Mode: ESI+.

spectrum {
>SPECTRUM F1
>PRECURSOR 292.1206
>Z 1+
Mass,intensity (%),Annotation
70.0406,100,
217.8300,42,
125.0155,22,C7H6Cl+ chlorobenzyl
292.1209,7,C15H19ClN3O+ (precursor)
82.0639,3,
}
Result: Likely Uniconazole, CC(C)(C)C(O)C(=Cc1ccc(Cl)cc1)n1cncn1 (C15H18ClN3O, [M+H]+). RT = 87 s.
Possible structures for C15H18ClN3O [M+H]+ (probability): Uniconazole, CC(C)(C)C(O)C(=Cc1ccc(Cl)cc1)n1cncn1, p=71%; other, p=29%

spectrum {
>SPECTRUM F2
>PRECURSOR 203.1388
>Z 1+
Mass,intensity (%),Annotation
158.1175,100,C8H16NO2+ loss of CH3NO
86.0969,77,C5H12N+
155.0809,10,C7H11N2O2+ loss of C2H8O
109.0403,6,C5H5N2O+ loss of C4H14O2
90.0552,6,C3H8NO2+
86.9624,4,
}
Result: C9H19N2O3+; most likely C9H18N2O3 as [M+H]+. No structure assigned. Likely class: Carboxylic acids and derivatives. RT = 109 s

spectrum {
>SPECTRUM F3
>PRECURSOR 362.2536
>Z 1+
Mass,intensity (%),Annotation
243.1589,100,C13H23O4+
224.8020,15,
362.2523,10,C18H36NO6+ (precursor)
135.1167,7,C10H15+
69.0704,7,C5H9+
133.9659,6,
318.3367,5,
66.0492,5,
}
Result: Ion formula probably C18H36NO6+. RT = 191 s

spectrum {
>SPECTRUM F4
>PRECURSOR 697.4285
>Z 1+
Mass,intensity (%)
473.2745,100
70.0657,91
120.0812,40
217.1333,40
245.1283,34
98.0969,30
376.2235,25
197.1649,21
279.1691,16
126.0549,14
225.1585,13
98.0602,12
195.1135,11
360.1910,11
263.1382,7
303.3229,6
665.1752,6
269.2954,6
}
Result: Fragments with one fitting formula: 126.0549 C6H8NO2+, 120.0812 C8H10N+, 98.0969 C6H12N+, 98.0602 C5H8NO+, 70.0657 C4H8N+. RT = 251 s

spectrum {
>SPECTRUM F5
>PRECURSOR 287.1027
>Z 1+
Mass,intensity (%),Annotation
120.0809,100,C8H10N+
241.0968,64,C14H13N2O2+ loss of CH2O2
140.0346,16,C6H6NO3+
112.0396,11,C5H6NO2+
223.0864,8,C14H11N2O+ loss of CH2O2 + H2O
162.9608,7,
68.9498,6,
}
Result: [M+H]+ of C15H14N2O4; best candidate, uncertain: O=C(NC(Cc1ccccc1)C(=O)O)c1ncccc1O. Likely class: Carboxylic acids and derivatives. RT = 264 s.
Possible structures for C15H14N2O4 [M+H]+ (probability): O=C(NC(Cc1ccccc1)C(=O)O)c1ncccc1O, p=69%; other, p=31%

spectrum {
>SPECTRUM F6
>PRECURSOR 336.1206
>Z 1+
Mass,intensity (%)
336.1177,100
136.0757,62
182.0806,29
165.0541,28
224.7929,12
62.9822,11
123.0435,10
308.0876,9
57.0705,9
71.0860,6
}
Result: Fragments with one fitting formula: 136.0757 C8H10NO+, 71.0860 C5H11+, 57.0705 C4H9+. RT = 307 s

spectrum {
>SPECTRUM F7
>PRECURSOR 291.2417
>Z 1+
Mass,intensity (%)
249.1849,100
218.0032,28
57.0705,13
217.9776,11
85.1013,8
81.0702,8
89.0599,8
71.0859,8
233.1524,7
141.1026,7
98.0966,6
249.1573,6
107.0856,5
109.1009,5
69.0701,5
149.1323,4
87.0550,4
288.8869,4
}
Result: Fragments with one fitting formula: 141.1026 C7H13N2O+, 109.1009 C8H13+, 107.0856 C8H11+, 98.0966 C6H12N+, 89.0599 C4H9O2+, 85.1013 C6H13+, 81.0702 C6H9+, 71.0859 C5H11+, 57.0705 C4H9+. RT = 333 s

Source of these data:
Species: Bacillus subtilis
Acquired on: Q Exactive HF
Preparation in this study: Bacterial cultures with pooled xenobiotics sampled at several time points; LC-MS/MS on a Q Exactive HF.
Method: Q Exactive HF
Time: time point 6
Treatment: control (no xenobiotics)
Project: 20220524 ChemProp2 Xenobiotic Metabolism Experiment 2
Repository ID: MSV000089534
